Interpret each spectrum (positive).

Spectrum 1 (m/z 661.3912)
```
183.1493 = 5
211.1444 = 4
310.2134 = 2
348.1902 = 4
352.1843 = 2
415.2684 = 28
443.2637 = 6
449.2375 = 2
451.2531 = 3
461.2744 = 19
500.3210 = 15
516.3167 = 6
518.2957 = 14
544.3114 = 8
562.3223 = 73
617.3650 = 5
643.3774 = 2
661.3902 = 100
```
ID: Tentative composition C33H53N6O8+. A better scan would help confirm this. RT 4.7 min.
Fragment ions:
  183.1493 C10H19N2O+
  211.1444 C11H19N2O2+
  415.2684 C22H39O7+
  443.2637 C23H39O8+
  461.2744 C21H39N3O8+•
  516.3167 C27H42N5O5+
  544.3114 C28H42N5O6+
  562.3223 C28H44N5O7+ loss of C5H9NO
  617.3650 C31H49N6O7+ loss of C2H4O
  661.3902 C33H53N6O8+ precursor

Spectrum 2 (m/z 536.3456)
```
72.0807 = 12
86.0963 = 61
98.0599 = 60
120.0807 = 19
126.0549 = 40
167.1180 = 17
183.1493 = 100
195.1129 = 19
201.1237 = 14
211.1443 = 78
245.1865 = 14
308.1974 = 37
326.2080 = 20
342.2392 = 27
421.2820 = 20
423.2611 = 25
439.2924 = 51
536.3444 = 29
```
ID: C27H46N5O6+; most likely C27H45N5O6 as [M+H]+. No structure assigned. A better scan would help confirm this. RT 4.7 min.
Fragment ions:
  72.0807 C4H10N+
  86.0963 C5H12N+
  98.0599 C5H8NO+
  120.0807 C8H10N+
  126.0549 C6H8NO2+
  167.1180 C9H15N2O+
  183.1493 C10H19N2O+
  195.1129 C10H15N2O2+
  201.1237 C9H17N2O3+
  211.1443 C11H19N2O2+
  245.1865 C12H25N2O3+
  308.1974 C16H26N3O3+
  326.2080 C16H28N3O4+
  342.2392 C17H32N3O4+
  421.2820 C22H37N4O4+
  423.2611 C21H35N4O5+
  439.2924 C22H39N4O5+ loss of C5H7NO
  536.3444 C27H46N5O6+ precursor

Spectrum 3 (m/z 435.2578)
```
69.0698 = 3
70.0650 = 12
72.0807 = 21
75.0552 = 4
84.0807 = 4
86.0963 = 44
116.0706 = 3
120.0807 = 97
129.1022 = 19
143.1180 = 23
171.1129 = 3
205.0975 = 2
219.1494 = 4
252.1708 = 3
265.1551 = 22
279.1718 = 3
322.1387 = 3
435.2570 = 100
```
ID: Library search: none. Formula: undetermined. Small ions: 143.1180 C7H15N2O+, 129.1022 C6H13N2O+, 120.0807 C8H10N+, 86.0963 C5H12N+, 72.0807 C4H10N+, 70.0650 C4H8N+. RT 4.7 min.

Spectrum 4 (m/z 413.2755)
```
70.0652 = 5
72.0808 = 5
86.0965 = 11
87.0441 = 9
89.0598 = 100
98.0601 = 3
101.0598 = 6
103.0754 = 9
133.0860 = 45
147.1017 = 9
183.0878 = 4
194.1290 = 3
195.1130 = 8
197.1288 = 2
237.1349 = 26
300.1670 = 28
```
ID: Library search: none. Formula: undetermined. Small ions: 147.1017 C7H15O3+, 103.0754 C5H11O2+, 101.0598 C5H9O2+, 89.0598 C4H9O2+, 87.0441 C4H7O2+, 86.0965 C5H12N+, 72.0808 C4H10N+. RT 4.7 min.

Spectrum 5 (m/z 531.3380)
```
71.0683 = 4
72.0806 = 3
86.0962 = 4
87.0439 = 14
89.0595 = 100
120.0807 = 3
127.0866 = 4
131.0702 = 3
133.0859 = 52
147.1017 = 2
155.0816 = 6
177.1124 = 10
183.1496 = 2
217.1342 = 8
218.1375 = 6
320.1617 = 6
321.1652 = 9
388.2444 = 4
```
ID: C24H51O12+; most likely C24H50O12 as [M+H]+. No structure assigned. Class: Organooxygen compounds. RT 4.7 min.
Fragment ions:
  87.0439 C4H7O2+
  89.0595 C4H9O2+
  177.1124 C8H17O4+

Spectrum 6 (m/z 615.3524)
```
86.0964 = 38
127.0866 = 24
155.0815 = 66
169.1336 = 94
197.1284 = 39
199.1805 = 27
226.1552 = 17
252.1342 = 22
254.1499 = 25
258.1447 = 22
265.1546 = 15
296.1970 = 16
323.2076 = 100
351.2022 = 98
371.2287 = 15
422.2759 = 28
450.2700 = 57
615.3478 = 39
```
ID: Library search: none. Formula: undetermined. Small ions: 169.1336 C9H17N2O+, 155.0815 C7H11N2O2+, 127.0866 C6H11N2O+, 86.0964 C5H12N+. RT 4.7 min.

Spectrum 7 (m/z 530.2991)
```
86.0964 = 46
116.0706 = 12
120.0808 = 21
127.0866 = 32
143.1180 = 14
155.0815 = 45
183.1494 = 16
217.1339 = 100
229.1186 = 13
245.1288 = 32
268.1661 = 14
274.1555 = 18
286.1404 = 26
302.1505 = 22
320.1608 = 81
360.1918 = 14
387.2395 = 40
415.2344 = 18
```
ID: C27H40N5O6+; most likely C27H39N5O6 as [M+H]+. No structure assigned. RT 4.7 min.
Fragment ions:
  86.0964 C5H12N+
  116.0706 C5H10NO2+
  120.0808 C8H10N+
  127.0866 C6H11N2O+
  143.1180 C7H15N2O+
  155.0815 C7H11N2O2+
  183.1494 C10H19N2O+
  217.1339 C13H17N2O+
  229.1186 C10H17N2O4+
  245.1288 C14H17N2O2+
  268.1661 C13H22N3O3+
  274.1555 C15H20N3O2+
  286.1404 C12H20N3O5+
  302.1505 C16H20N3O3+
  320.1608 C16H22N3O4+
  360.1918 C19H26N3O4+
  387.2395 C21H31N4O3+
  415.2344 C22H31N4O4+
Ranked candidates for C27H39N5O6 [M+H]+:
  CC(C)CC(N)C(=O)NCC(=O)N1CCCC1C(=O)NC(Cc1ccccc1)C(=O)N1CCCC1C(=O)O (in silico) (8%)
  CCC(C)C(NC(=O)CNC(=O)C(Cc1ccccc1)NC(=O)C1CCCN1)C(=O)N1CCCC1C(=O)O (in silico) (5%)
  none of these (87%)

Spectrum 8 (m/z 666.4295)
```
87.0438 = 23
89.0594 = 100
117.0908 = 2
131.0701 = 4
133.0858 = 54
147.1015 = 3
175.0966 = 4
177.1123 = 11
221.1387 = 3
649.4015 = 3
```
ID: C29H64NO15+; most likely C29H60O15 as [M+NH4]+. No structure assigned. Class: Organooxygen compounds. RT 4.8 min.
Fragment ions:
  87.0438 C4H7O2+
  89.0594 C4H9O2+
  131.0701 C6H11O3+
  177.1123 C8H17O4+
Ranked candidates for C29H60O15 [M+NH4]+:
  COCCOCCOCCOCCOCCOCCOCCOCCOCCOCCOCCOCCOCCOCCO (16%)
  OCCOCCOCCOCCOCCOCCOCCCOCCOCCOCCOCCOCCOCCOCCO (in silico) (6%)
  none of these (78%)

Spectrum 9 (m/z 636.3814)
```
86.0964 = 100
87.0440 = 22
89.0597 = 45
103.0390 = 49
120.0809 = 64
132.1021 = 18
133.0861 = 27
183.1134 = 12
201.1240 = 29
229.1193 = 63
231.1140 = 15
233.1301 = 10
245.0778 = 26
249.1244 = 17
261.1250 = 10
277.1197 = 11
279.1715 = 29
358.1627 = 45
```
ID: Ion formula C27H58NO15+; adduct and structure open. Class: Carboxylic acids and derivatives. A better scan would help confirm this. RT 4.8 min.
Fragment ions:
  87.0440 C4H7O2+
  89.0597 C4H9O2+
  103.0390 C4H7O3+

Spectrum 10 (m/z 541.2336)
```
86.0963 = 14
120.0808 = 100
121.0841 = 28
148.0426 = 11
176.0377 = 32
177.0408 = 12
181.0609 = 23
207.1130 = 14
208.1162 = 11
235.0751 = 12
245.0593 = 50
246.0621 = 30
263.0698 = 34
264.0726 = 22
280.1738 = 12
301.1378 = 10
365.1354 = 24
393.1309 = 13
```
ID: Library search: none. Tentative formulas, best first: C24H37N4O8S+, score 0.12. Small ions: 120.0808 C8H10N+, 86.0963 C5H12N+. RT 4.8 min.

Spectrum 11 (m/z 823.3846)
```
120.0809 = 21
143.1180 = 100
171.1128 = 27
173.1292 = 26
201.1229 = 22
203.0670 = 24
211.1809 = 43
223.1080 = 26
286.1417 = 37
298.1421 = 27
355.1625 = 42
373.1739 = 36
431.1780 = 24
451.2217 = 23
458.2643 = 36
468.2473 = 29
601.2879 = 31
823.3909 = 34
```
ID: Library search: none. Formula: undetermined. Small ions: 173.1292 C8H17N2O2+, 171.1128 C8H15N2O2+, 143.1180 C7H15N2O+, 120.0809 C8H10N+. RT 4.8 min.

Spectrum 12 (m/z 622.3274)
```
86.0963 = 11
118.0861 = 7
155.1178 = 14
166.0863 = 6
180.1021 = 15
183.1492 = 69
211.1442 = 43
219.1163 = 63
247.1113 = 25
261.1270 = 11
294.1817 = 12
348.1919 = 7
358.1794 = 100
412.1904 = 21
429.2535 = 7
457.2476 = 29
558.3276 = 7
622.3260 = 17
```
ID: Tentative composition C30H48N5O7S+. RT 4.8 min.
Fragment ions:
  86.0963 C5H12N+
  118.0861 C5H12NO2+
  155.1178 C8H15N2O+
  166.0863 C9H12NO2+
  180.1021 C10H14NO2+
  183.1492 C10H19N2O+
  211.1442 C11H19N2O2+
  294.1817 C15H24N3O3+
  348.1919 C18H26N3O4+
  358.1794 C16H28N3O4S+
  558.3276 C29H44N5O6+ loss of CH4OS
  622.3260 C30H48N5O7S+ precursor

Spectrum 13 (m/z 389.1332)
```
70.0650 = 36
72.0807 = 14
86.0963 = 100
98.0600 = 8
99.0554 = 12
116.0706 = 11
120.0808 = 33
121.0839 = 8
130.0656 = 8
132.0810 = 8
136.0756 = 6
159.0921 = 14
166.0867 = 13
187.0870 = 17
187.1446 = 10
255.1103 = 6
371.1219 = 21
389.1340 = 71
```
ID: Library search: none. Tentative formulas, best first: C17H22N2NaO7+, score 0.38; C12H26N2O10P+, score 0.34. Losses from the precursor: H2O to 371.1219. Small ions: 166.0867 C9H12NO2+, 159.0921 C10H11N2+, 136.0756 C8H10NO+, 132.0810 C9H10N+, 130.0656 C9H8N+, 120.0808 C8H10N+, 116.0706 C5H10NO2+, 99.0554 C4H7N2O+, 98.0600 C5H8NO+, 86.0963 C5H12N+, 72.0807 C4H10N+, 70.0650 C4H8N+. RT 4.8 min.

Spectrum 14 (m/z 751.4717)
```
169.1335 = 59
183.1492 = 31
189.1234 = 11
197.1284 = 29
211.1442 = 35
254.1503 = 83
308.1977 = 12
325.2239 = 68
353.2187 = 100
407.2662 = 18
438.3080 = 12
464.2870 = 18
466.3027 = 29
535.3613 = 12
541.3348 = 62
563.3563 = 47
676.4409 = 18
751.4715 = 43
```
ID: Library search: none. Formula: undetermined. Small ions: 169.1335 C9H17N2O+. RT 4.8 min.

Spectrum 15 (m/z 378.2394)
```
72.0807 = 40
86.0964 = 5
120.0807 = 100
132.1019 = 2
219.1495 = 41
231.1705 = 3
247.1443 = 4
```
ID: [M+H]+ of C20H31N3O4; a weak lead is Phe-Leu-Val, CC(C)CC(NC(=O)C(N)Cc1ccccc1)C(=O)NC(C(=O)O)C(C)C or something close to it. Class: Polypeptides. RT 4.8 min.
Fragment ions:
  72.0807 C4H10N+
  86.0964 C5H12N+
  120.0807 C8H10N+
  219.1495 C13H19N2O+

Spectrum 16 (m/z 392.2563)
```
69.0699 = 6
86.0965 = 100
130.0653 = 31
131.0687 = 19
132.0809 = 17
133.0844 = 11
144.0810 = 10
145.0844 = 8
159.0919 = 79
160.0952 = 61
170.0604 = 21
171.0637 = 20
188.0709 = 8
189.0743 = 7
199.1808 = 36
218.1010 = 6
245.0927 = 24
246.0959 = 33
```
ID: [M+H]+ of C21H33N3O4; a weak lead is Leu-Leu-Phe, CC(C)CC(N)C(=O)NC(CC(C)C)C(=O)NC(Cc1ccccc1)C(=O)O or something close to it. Class: Polypeptides. RT 4.8 min.
Fragment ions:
  69.0699 C5H9+
  86.0965 C5H12N+
  130.0653 C9H8N+
  132.0809 C9H10N+
  144.0810 C10H10N+
  159.0919 C10H11N2+
  170.0604 C11H8NO+
  171.0637 C6H9N3O3+•
  188.0709 C11H10NO2+
  199.1808 C11H23N2O+
Ranked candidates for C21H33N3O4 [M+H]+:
  Leu-Leu-Phe, CC(C)CC(N)C(=O)NC(CC(C)C)C(=O)NC(Cc1ccccc1)C(=O)O (10%)
  Leu-Ile-Phe, CCC(C)C(NC(=O)C(N)CC(C)C)C(=O)NC(Cc1ccccc1)C(=O)O (4%)
  none of these (86%)

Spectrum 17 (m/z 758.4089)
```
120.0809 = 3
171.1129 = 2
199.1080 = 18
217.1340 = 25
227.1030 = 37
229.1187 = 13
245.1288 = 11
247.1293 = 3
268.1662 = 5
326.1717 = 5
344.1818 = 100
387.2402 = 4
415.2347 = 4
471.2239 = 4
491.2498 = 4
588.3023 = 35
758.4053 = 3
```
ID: C37H56N7O10+; most likely C37H55N7O10 as [M+H]+. No structure assigned. Class: Carboxylic acids and derivatives. RT 4.8 min.
Fragment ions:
  199.1080 C9H15N2O3+
  217.1340 C13H17N2O+
  227.1030 C10H15N2O4+
  229.1187 C10H17N2O4+
  245.1288 C14H17N2O2+
  268.1662 C13H22N3O3+
  344.1818 C15H26N3O6+
  387.2402 C21H31N4O3+
  415.2347 C22H31N4O4+
  491.2498 C24H35N4O7+
  588.3023 C29H42N5O8+
  758.4053 C37H56N7O10+ precursor
Ranked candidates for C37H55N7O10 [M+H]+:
  CC(NC(=O)C(N)C(C)C)C(=O)N1CCCC1C(=O)NC(Cc1ccccc1)C(=O)N1CCCC1C(=O)NC(CCC(=O)O)C(=O)NC(C(=O)O)C(C)C (in silico) (22%)
  none of these (78%)

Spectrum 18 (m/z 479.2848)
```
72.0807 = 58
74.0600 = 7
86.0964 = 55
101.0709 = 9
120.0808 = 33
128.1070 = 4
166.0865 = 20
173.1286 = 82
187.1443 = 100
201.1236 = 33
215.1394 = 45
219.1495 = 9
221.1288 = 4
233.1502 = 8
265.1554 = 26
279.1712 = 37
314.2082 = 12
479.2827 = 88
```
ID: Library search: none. Formula: undetermined. Small ions: 173.1286 C8H17N2O2+, 166.0865 C9H12NO2+, 120.0808 C8H10N+, 101.0709 C4H9N2O+, 86.0964 C5H12N+, 74.0600 C3H8NO+, 72.0807 C4H10N+. RT 4.9 min.

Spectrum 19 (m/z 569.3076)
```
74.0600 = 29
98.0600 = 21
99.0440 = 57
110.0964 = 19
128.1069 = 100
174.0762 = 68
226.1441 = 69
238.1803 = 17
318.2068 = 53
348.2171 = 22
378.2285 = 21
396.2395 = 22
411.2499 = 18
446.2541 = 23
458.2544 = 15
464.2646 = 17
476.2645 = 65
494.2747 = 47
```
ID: C28H45N2O10+; most likely C28H44N2O10 as [M+H]+. No structure assigned. RT 4.9 min.
Fragment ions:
  74.0600 C3H8NO+
  98.0600 C5H8NO+
  99.0440 C5H7O2+
  110.0964 C7H12N+
  128.1069 C7H14NO+
  174.0762 C7H12NO4+
  226.1441 C12H20NO3+
  238.1803 C14H24NO2+
  318.2068 C19H28NO3+
  348.2171 C20H30NO4+
  378.2285 C21H32NO5+
  396.2395 C21H34NO6+
  411.2499 C21H35N2O6+
  446.2541 C25H36NO6+
  458.2544 C26H36NO6+
  464.2646 C25H38NO7+
  476.2645 C26H38NO7+ loss of C2H7NO3
  494.2747 C26H40NO8+ loss of C2H5NO2

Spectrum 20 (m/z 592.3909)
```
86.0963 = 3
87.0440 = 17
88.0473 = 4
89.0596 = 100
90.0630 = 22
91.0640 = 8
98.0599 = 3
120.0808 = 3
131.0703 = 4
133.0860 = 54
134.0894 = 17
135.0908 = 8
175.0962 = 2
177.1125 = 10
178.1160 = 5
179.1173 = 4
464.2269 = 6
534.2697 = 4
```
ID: C26H58NO13+; most likely C26H54O13 as [M+NH4]+. No structure assigned. Class: Organooxygen compounds. RT 4.9 min.
Fragment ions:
  87.0440 C4H7O2+
  89.0596 C4H9O2+
  177.1125 C8H17O4+
Ranked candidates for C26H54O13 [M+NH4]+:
  CCOCCOCCOCCOCCOCCOCCOCCOCCOCCOCCOCCOCCO (30%)
  OCCOCCOCCOCCOCCOCCCCOCCOCCOCCOCCOCCOCCO (5%)
  none of these (65%)

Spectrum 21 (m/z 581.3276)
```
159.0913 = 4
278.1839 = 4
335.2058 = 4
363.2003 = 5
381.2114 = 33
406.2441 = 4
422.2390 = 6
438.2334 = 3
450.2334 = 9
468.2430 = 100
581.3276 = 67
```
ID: Tentative composition C25H46N6NaO8+. RT 4.9 min.
Fragment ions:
  381.2114 C16H30N4NaO5+
  450.2334 C19H33N5NaO6+
  468.2430 C19H35N5NaO7+
  581.3276 C25H46N6NaO8+ precursor

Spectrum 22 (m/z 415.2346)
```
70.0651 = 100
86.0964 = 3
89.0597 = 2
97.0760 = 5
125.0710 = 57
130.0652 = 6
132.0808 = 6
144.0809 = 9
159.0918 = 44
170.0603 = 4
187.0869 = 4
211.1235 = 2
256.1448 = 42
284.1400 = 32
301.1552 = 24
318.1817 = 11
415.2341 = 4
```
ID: [M+H]+ of C22H30N4O4; a weak lead is CCC(C)C(NC(=O)C(Cc1c[nH]c2ccccc12)NC(=O)C1CCCN1)C(=O)O or something close to it. Class: Carboxylic acids and derivatives. RT 4.9 min.
Fragment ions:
  70.0651 C4H8N+
  97.0760 C5H9N2+
  125.0710 C6H9N2O+
  130.0652 C9H8N+
  132.0808 C9H10N+
  144.0809 C10H10N+
  159.0918 C10H11N2+
  256.1448 C15H18N3O+
  284.1400 C16H18N3O2+
  301.1552 C17H21N2O3+
  318.1817 C17H24N3O3+ loss of C5H7NO
  415.2341 C22H31N4O4+ precursor
Ranked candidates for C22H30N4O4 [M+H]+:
  CCC(C)C(NC(=O)C(Cc1c[nH]c2ccccc12)NC(=O)C1CCCN1)C(=O)O (24%)
  CC(C)CC(NC(=O)C(Cc1c[nH]c2ccccc12)NC(=O)C1CCCN1)C(=O)O (12%)
  none of these (64%)

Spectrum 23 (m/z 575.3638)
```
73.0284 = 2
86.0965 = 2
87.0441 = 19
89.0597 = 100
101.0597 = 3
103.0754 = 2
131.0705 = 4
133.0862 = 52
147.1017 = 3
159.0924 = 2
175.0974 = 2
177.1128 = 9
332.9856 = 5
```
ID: [M+H]+ of C26H54O13; a weak lead is OCCOCCOCCOCCOCCOCCCCOCCOCCOCCOCCOCCOCCO or something close to it. Class: Organooxygen compounds. RT 4.9 min.
Fragment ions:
  87.0441 C4H7O2+
  89.0597 C4H9O2+
  131.0705 C6H11O3+
  177.1128 C8H17O4+

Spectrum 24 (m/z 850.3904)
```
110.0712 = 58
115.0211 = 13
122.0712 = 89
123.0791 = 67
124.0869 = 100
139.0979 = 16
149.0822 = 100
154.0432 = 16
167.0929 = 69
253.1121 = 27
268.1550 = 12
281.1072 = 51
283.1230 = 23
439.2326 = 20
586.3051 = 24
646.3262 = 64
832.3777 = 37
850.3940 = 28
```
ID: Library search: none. Formula: undetermined. Losses from the precursor: H2O to 832.3777. Small ions: 167.0929 C7H11N4O+, 149.0822 C7H9N4+, 139.0979 C6H11N4+, 124.0869 C6H10N3+, 122.0712 C6H8N3+, 110.0712 C5H8N3+. RT 4.9 min.

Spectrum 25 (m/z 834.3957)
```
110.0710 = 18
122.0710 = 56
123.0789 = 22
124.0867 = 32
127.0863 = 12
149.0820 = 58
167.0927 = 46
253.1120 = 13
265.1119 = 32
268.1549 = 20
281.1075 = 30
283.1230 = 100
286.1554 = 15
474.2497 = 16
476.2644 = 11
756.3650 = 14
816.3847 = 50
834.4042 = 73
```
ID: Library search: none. Formula: undetermined. Losses from the precursor: H2O to 816.3847. Small ions: 167.0927 C7H11N4O+, 149.0820 C7H9N4+, 127.0863 C6H11N2O+, 124.0867 C6H10N3+, 122.0710 C6H8N3+, 110.0710 C5H8N3+. RT 4.9 min.

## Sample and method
Species: Burkholderia
Instrument: Orbitrap ID-X
Method: Orbitrap ID-X LC-MS/MS
Genotype: empty vector control
Extract: XAD resin
Data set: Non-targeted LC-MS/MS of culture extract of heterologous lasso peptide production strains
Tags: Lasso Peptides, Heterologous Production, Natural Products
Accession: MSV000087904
